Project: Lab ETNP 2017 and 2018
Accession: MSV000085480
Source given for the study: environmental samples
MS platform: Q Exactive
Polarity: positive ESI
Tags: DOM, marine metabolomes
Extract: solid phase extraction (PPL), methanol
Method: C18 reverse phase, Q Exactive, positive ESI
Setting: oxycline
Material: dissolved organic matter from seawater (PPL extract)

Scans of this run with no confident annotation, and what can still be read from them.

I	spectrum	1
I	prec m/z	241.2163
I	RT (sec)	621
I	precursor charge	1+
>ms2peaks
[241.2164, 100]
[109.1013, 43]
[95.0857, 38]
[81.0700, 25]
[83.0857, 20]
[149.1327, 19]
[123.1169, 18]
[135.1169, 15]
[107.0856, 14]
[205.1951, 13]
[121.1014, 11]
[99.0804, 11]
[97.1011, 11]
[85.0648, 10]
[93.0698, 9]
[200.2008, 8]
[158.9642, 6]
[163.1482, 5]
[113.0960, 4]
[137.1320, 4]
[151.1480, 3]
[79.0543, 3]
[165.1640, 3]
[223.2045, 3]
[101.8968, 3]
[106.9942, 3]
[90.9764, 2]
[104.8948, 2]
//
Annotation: C15H29O2+; most likely C15H28O2 as [M+H]+. No structure assigned.
Peak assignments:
  79.0543 C6H7+
  81.0700 C6H9+
  83.0857 C6H11+
  85.0648 C5H9O+
  93.0698 C7H9+
  95.0857 C7H11+
  97.1011 C7H13+
  99.0804 C6H11O+
  107.0856 C8H11+
  109.1013 C8H13+
  113.0960 C7H13O+
  121.1014 C9H13+
  123.1169 C9H15+
  137.1320 C10H17+
  151.1480 C11H19+
  163.1482 C12H19+
  165.1640 C12H21+
  205.1951 C15H25+
  241.2164 C15H29O2+ precursor

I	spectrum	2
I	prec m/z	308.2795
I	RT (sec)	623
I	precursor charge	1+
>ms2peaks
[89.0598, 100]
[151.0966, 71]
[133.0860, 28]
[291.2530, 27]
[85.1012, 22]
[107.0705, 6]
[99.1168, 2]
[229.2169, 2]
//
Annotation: [M+NH4]+ of C16H34O4; a weak lead is 2-[2-(2-decoxyethoxy)ethoxy]ethanol, CCCCCCCCCCOCCOCCOCCO or something close to it.
Peak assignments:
  85.1012 C6H13+
  107.0705 C4H11O3+
  151.0966 C6H15O4+
  291.2530 C16H35O4+
Candidates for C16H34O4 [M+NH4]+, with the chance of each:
  2-[2-(2-decoxyethoxy)ethoxy]ethanol, CCCCCCCCCCOCCOCCOCCO, p=56%
  2-[2-[2-(8-methylnonoxy)ethoxy]ethoxy]ethanol, CC(C)CCCCCCCOCCOCCOCCO, p=11%
  something else, p=33%

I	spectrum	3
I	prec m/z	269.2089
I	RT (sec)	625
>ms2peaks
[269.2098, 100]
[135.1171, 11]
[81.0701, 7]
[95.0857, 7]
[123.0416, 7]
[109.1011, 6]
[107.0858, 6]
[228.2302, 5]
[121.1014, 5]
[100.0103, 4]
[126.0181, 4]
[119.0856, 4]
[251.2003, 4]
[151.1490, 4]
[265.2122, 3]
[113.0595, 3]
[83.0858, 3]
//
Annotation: C14H30NaO3+; most likely C14H30O3 as [M+Na]+. No structure assigned. Another ion of the same compound would help confirm this.
Peak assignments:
  81.0701 C6H9+
  83.0858 C6H11+
  95.0857 C7H11+
  107.0858 C8H11+
  109.1011 C8H13+
  121.1014 C9H13+
  135.1171 C10H15+
  151.1490 C11H19+
  269.2098 C14H30NaO3+ precursor

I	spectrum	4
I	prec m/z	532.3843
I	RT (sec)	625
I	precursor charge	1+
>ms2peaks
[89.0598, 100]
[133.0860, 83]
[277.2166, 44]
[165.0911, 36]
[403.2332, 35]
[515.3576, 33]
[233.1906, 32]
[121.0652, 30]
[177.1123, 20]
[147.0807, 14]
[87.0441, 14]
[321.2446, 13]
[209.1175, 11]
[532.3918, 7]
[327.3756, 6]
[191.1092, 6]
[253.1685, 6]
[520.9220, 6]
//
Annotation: [M+NH4]+ of C28H50O8, probably CC(C)(C)CC(C)(C)c1ccc(OCCOCCOCCOCCOCCOCCOCCO)cc1. Likely class: Benzene and substituted derivatives.
Peak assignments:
  87.0441 C4H7O2+
  121.0652 C8H9O+
  147.0807 C10H11O+
  165.0911 C10H13O2+
  209.1175 C12H17O3+
  233.1906 C16H25O+ (piece *CCOc1ccc(C(C)(C)CC(C)(C)C)cc1)
  277.2166 C18H29O2+ (piece *CCOCCOc1ccc(C(C)(C)CC(C)(C)C)cc1)
  403.2332 C20H35O8+ (piece *c1ccc(OCCOCCOCCOCCOCCOCCOCCO)cc1)
  515.3576 C28H51O8+
Candidates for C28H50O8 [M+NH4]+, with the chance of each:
  CC(C)(C)CC(C)(C)c1ccc(OCCOCCOCCOCCOCCOCCOCCO)cc1, p=73%
  something else, p=27%

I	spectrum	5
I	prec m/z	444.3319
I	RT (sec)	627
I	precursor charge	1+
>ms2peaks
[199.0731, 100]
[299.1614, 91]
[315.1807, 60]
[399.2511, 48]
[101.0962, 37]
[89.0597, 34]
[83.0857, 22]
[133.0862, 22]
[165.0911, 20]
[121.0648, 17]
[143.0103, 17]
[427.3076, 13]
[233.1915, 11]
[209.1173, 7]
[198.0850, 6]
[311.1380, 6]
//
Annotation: Ion formula C24H46NO6+; adduct and structure open. Much of the strong signal is not assigned to this ion.

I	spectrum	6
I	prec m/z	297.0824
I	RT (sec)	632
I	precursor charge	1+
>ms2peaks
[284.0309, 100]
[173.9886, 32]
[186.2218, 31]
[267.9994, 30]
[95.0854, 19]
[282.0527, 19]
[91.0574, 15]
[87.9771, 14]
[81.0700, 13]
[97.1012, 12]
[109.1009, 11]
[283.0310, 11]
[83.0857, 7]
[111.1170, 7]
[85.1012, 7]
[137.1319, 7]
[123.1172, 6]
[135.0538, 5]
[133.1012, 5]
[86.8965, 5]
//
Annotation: Fragments with one fitting formula: 95.0854 C7H11+, 85.1012 C6H13+, 83.0857 C6H11+, 81.0700 C6H9+.

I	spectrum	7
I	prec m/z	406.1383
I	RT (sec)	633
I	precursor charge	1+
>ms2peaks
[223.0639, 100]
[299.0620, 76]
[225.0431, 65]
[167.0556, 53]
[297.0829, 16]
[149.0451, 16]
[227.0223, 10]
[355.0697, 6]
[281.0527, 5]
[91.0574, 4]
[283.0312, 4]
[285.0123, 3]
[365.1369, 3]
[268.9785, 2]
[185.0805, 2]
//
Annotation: Likely siloxane background ion.

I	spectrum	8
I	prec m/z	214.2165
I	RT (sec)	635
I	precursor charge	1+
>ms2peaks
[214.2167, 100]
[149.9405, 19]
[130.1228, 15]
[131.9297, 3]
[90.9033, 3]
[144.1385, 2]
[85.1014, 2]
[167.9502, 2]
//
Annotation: Tentative composition C13H28NO+.

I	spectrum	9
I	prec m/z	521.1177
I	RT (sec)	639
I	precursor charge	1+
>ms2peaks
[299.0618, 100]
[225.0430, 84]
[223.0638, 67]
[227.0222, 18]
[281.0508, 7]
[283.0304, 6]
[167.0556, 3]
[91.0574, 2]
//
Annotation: Likely siloxane background ion.

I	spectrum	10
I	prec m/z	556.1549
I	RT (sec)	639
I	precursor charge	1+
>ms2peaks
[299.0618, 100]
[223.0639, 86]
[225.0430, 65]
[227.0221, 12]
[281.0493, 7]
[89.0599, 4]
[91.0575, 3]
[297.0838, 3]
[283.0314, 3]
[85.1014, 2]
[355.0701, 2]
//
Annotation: Likely siloxane background ion.

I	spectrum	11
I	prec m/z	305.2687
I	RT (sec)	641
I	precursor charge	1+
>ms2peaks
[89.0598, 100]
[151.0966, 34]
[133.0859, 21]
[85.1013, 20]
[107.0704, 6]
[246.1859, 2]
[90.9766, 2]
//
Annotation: [M+H]+ of C17H36O4; a weak lead is 2-[2-(2-undecoxyethoxy)ethoxy]ethanol, CCCCCCCCCCCOCCOCCOCCO or something close to it. Likely class: Organooxygen compounds.
Peak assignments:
  85.1013 C6H13+
  107.0704 C4H11O3+
  151.0966 C6H15O4+
Candidates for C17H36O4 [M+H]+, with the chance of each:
  2-[2-(2-undecoxyethoxy)ethoxy]ethanol, CCCCCCCCCCCOCCOCCOCCO, p=63%
  2-[2-[2-(8-methyldecoxy)ethoxy]ethoxy]ethanol, CCC(C)CCCCCCCOCCOCCOCCO, p=4%
  2-[2-[2-(2-methyldecoxy)ethoxy]ethoxy]ethanol, CCCCCCCCC(C)COCCOCCOCCO, p=3%
  something else, p=30%

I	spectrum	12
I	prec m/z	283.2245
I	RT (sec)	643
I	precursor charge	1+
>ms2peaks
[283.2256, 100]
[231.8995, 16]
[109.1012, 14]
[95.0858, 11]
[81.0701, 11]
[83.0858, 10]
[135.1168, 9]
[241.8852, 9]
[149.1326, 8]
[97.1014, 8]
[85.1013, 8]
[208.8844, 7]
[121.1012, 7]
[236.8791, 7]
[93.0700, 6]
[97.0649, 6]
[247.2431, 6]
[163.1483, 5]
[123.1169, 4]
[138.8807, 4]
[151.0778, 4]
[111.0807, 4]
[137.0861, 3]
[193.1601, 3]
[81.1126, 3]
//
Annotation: Tentative composition C17H31O3+.
Peak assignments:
  81.0701 C6H9+
  83.0858 C6H11+
  85.1013 C6H13+
  93.0700 C7H9+
  95.0858 C7H11+
  97.0649 C6H9O+
  97.1014 C7H13+
  109.1012 C8H13+
  111.0807 C7H11O+
  121.1012 C9H13+
  123.1169 C9H15+
  135.1168 C10H15+
  149.1326 C11H17+
  163.1483 C12H19+
  283.2256 C17H31O3+ precursor

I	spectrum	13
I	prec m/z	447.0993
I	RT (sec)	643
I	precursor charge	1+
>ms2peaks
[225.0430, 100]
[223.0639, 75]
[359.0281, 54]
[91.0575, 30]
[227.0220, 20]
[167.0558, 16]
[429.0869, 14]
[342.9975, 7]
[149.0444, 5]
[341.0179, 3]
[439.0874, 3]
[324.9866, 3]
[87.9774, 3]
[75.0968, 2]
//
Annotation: Likely siloxane background ion.

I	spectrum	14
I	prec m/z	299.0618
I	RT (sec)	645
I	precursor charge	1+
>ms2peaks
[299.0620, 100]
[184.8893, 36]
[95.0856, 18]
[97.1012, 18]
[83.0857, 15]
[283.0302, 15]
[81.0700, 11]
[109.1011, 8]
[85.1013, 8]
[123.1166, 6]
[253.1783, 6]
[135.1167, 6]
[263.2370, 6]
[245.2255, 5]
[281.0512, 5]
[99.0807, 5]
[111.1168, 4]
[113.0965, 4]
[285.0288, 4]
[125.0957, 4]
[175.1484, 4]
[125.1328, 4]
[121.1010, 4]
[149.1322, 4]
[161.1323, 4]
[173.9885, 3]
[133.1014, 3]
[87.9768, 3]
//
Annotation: Losses from the precursor: H2O to 281.0512. Fragments with one fitting formula: 97.1012 C7H13+, 95.0856 C7H11+, 85.1013 C6H13+, 83.0857 C6H11+, 81.0700 C6H9+.

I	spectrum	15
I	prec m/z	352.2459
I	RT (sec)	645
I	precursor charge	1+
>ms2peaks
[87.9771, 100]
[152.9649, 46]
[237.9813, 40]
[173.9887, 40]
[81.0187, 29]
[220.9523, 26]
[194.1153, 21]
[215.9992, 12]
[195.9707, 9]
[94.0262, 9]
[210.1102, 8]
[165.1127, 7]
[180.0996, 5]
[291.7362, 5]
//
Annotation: Tentative composition C18H35NNaO4+. A better scan would help confirm this. Much of the strong signal is not assigned to this ion.

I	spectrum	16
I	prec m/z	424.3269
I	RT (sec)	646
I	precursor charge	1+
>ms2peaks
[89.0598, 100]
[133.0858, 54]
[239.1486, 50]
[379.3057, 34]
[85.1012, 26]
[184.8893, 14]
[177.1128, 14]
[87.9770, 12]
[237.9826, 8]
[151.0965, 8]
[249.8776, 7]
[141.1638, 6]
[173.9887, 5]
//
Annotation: Tentative composition C21H46NO7+.
Peak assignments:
  85.1012 C6H13+
  89.0598 C4H9O2+
  133.0858 C6H13O3+
  141.1638 C10H21+
  151.0965 C6H15O4+
  177.1128 C8H17O4+
  239.1486 C10H23O6+
  379.3057 C20H43O6+
Candidates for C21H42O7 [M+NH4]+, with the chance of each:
  CCCCCCCCCCOCCOCCOCCOCCOCCOC=O (in silico), p=13%
  something else, p=87%

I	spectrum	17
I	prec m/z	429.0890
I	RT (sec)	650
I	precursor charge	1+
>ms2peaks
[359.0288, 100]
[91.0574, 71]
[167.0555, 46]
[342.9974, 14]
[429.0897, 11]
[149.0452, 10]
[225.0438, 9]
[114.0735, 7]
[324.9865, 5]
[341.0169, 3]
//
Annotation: Likely siloxane background ion.

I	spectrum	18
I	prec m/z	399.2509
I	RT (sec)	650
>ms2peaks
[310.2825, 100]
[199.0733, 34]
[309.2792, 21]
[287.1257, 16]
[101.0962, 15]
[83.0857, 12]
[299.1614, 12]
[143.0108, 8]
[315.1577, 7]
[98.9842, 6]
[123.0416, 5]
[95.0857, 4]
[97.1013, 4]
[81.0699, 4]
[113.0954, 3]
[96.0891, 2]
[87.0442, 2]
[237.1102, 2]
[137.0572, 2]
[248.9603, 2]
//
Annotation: Ion formula C18H40O7P+; adduct and structure open. A better scan would help confirm this.

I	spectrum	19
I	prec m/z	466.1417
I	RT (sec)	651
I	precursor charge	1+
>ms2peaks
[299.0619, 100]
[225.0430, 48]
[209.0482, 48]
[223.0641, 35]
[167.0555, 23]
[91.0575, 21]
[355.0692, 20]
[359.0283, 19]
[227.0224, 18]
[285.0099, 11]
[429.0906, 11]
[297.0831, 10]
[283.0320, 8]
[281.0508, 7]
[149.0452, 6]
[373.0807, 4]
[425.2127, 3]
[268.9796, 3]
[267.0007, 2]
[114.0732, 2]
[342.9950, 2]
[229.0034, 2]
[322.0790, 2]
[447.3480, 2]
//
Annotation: Likely siloxane background ion.
